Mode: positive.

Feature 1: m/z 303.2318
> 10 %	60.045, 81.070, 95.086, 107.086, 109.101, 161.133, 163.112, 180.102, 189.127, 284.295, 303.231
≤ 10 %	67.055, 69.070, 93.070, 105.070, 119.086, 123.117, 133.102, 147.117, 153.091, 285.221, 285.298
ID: Best ion formula, uncertain: C20H31O2+. Estimated probability 0.77. Retention 362 s.

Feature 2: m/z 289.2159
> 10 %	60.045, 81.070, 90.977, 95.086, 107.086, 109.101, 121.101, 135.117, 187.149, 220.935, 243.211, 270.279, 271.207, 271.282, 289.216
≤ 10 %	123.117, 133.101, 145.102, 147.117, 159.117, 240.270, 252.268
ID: Neutral losses: H2O to 271.207, CH2O2 to 243.211. Composition C19H29O2+; not identified further. Retention 342 s.

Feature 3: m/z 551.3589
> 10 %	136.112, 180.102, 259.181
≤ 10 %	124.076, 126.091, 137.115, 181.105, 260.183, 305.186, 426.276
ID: By mass alone: 136.112 C9H14N+, 124.076 C7H10NO+. Candidate ion formulas, none certain: C32H47N4O4+ (91% of fragment height). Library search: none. Retention 348 s.

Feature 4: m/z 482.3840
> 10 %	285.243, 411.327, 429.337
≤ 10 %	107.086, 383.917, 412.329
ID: Tentatively CC(CCCC(C)C1CCC2C3C(O)CC4CC(O)CCC4(C)C3CC(O)C12C)CC(=O)O or a related isomer (C28H48O5, [M+NH4]+). Estimated probability 0.50. Retention 361 s.

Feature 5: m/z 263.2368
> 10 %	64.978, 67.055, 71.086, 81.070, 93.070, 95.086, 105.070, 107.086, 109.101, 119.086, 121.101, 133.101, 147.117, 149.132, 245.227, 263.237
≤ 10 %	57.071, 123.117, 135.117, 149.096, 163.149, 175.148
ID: Neutral losses: H2O to 245.227. Composition C18H31O+; not identified further. Estimated probability 1.00. Retention 358 s.

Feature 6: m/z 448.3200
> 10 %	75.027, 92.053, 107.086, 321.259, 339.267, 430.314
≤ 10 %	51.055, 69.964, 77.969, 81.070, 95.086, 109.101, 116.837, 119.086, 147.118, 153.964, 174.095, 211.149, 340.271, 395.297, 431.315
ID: By mass alone: 119.086 C9H11+, 109.101 C8H13+, 107.086 C8H11+, 95.086 C7H11+, 81.070 C6H9+. No formula scored well. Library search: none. Retention 357 s.

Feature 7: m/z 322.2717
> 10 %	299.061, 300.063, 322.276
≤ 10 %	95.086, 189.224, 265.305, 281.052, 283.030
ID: Likely siloxane background ion. Estimated probability 0.95. Retention 352 s.

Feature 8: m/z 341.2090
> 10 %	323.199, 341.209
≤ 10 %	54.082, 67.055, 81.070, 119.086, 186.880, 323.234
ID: Neutral losses: H2O to 323.199. Ion C20H30NaO3+, likely [M+Na]+ of C20H30O3; structure open. Estimated probability 0.82. Retention 339 s.

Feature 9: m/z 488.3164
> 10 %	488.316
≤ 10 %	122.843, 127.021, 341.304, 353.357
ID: Ion C27H47NNaO3S+, likely [M+Na]+ of C27H47NO3S; structure open. Likely class: Steroids and steroid derivatives. This ion alone may not settle the call. Estimated probability 0.79. Retention 357 s.

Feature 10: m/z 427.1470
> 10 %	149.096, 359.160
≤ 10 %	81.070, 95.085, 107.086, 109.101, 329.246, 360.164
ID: By mass alone: 149.096 C10H13O+. Candidate ion formulas, none certain: C20H24N2NaO7+ (68% of fragment height). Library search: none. Retention 364 s.

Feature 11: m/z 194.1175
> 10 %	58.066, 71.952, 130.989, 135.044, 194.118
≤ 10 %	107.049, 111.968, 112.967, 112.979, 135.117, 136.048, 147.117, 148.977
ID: Neutral losses: C3H9N to 135.044. Ion C11H16NO2+, likely [M]+ of C11H16NO2; structure open. Estimated probability 0.81. Retention 349 s.
Ranked candidates for C11H16NO2 [M]+: (4-carboxyphenyl)methyl-trimethylazanium, C[N+](C)(C)Cc1ccc(C(=O)O)cc1: 0.48 | (3-carboxyphenyl)methyl-trimethylazanium, C[N+](C)(C)Cc1cccc(C(=O)O)c1: 0.03 | something else: 0.49

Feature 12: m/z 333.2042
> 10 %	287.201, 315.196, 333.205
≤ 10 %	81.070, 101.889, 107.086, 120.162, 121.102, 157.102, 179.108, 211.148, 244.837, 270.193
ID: Best ion formula, uncertain: C20H29O4+. This scan alone may not settle the call. Estimated probability 0.72. Retention 355 s.

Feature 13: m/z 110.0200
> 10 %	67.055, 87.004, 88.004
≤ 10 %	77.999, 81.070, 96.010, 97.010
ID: No formula scored well. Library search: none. Retention 352 s.

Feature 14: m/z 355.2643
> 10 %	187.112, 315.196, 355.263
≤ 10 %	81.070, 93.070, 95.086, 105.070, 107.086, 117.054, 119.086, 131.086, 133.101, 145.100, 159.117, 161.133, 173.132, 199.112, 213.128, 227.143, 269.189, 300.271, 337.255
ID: Best ion formula, uncertain: C24H35O2+. This scan alone may not settle the call. Retention 367 s.

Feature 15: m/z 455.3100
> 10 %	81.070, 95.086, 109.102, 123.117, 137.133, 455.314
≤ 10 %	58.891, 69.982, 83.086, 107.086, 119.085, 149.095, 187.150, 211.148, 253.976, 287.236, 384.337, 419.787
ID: By mass alone: 137.133 C10H17+, 123.117 C9H15+, 109.102 C8H13+, 107.086 C8H11+, 95.086 C7H11+, 83.086 C6H11+, 81.070 C6H9+. No formula scored well. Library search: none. Retention 362 s.

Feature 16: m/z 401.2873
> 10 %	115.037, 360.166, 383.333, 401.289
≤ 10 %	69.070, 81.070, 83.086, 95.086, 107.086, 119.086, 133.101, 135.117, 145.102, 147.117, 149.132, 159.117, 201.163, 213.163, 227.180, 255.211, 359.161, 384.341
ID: Ion C20H42NaO6+, likely [M+Na]+ of C20H42O6; structure open. This scan alone may not settle the call. Estimated probability 0.80. Retention 362 s.

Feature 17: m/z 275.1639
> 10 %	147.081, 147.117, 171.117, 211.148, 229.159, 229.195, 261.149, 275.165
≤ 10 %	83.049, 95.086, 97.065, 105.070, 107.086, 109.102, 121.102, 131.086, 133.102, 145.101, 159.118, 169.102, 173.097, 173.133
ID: Neutral losses: CH2O2 to 229.159, CH2O2 + H2O to 211.148. Tentatively CC12CCCC3(OC1=O)C2CC=C1CC(=O)CCC13C or a related isomer (C17H22O3, [M+H]+). Estimated probability 0.50. Retention 348 s.
Ranked candidates for C17H22O3 [M+H]+: CC12CCCC3(OC1=O)C2CC=C1CC(=O)CCC13C: 0.10 | CC1(C(=O)O)CCCC2(C)C3=CC(=O)CCC3=CCC12: 0.07 | CC12CCC(=O)C=C1CCC1C2=CCCC1(C)C(=O)O: 0.06 | CC1C(=O)CCC2(C)C1=CCC1(C(=O)O)CCCC=C21: 0.05 | something else: 0.72

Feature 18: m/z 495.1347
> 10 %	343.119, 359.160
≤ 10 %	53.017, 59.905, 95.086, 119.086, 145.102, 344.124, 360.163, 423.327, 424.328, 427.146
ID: Candidate ion formulas, none certain: C20H23N4O11+ (71% of fragment height). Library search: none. Retention 364 s.

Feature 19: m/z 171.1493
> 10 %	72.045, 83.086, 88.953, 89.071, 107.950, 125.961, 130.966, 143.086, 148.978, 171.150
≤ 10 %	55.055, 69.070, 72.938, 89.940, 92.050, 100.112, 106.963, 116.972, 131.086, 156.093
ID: Composition C9H19N2O+; not identified further. Retention 358 s.

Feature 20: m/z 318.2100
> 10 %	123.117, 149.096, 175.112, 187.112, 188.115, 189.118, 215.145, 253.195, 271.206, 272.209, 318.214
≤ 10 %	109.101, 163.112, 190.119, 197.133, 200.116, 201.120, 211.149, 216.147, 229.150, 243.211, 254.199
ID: By mass alone: 123.117 C9H15+, 109.101 C8H13+. No formula scored well. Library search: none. Retention 365 s.

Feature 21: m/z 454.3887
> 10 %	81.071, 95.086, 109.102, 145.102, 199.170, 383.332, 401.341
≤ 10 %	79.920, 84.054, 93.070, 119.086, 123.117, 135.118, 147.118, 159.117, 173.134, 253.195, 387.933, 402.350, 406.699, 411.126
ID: [M+NH4]+ of C27H48O4; probably 5beta-cholestane-3alpha,7alpha,12alpha,26-tetrol, CC(CO)CCCC(C)C1CCC2C3C(O)CC4CC(O)CCC4(C)C3CC(O)C12C or a near isomer. Estimated probability 0.88. Retention 359 s.
Ranked candidates for C27H48O4 [M+NH4]+: 5beta-cholestane-3alpha,7alpha,12alpha,26-tetrol, CC(CO)CCCC(C)C1CCC2C3C(O)CC4CC(O)CCC4(C)C3CC(O)C12C: 0.40 | 5beta-Cholestane-3alpha,7alpha,12alpha,23-tetrol, CC(C)CC(O)CC(C)C1CCC2C3C(O)CC4CC(O)CCC4(C)C3CC(O)C12C: 0.05 | Cholestane-3,7,12,25-tetrol, CC(CCCC(C)(C)O)C1CCC2C3C(O)CC4CC(O)CCC4(C)C3CC(O)C12C: 0.04 | 5alpha-Cholestane-3alpha,7alpha,16alpha,26-tetrol, CC(CO)CCCC(C)C1C(O)CC2C3C(O)CC4CC(O)CCC4(C)C3CCC21C: 0.04 | 5beta-cholestane-3alpha,7alpha,12alpha,24-tetrol, CC(C)C(O)CCC(C)C1CCC2C3C(O)CC4CC(O)CCC4(C)C3CC(O)C12C: 0.03 | something else: 0.44

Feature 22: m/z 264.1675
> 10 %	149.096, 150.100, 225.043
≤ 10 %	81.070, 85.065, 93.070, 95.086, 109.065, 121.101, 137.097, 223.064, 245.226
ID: Best ion formula, uncertain: C16H23O3+. The selected precursor is its M+1 isotope peak. Estimated probability 0.63. Retention 352 s.

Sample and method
Source: Rattus norvegicus
Instrument: Q Exactive
Preparation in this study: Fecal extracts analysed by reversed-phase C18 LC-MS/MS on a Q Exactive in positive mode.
This injection: setting: normal light-dark cycle; material: feces; treatment: control diet
Title: ONR Primary - Rat - fecal
Repository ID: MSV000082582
